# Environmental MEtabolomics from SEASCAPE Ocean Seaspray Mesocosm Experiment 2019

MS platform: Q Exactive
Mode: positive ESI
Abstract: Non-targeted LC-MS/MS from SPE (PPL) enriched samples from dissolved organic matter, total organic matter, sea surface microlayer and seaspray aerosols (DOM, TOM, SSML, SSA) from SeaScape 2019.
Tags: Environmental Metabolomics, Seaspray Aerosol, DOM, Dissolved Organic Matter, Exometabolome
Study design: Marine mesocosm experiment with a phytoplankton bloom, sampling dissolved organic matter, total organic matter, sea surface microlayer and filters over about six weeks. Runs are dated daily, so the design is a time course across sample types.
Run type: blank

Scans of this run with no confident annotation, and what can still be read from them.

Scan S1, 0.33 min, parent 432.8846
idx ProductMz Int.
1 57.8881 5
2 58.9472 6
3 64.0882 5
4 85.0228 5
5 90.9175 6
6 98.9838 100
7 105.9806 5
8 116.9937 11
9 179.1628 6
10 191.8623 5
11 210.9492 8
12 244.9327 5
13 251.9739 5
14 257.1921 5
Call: Reads as inorganic or metal-containing ion.

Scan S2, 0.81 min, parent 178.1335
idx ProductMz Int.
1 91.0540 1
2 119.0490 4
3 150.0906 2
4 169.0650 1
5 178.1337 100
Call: Best ion formula, uncertain: C10H16N3+.

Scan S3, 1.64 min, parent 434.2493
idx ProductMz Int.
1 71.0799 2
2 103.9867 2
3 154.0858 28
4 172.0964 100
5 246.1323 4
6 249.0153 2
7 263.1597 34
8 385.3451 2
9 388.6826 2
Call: Low-mass fragments fit 172.0964 C8H14NO3+, 154.0858 C8H12NO2+. Tentative formulas, best first: C19H36N3O8+ 0.36.
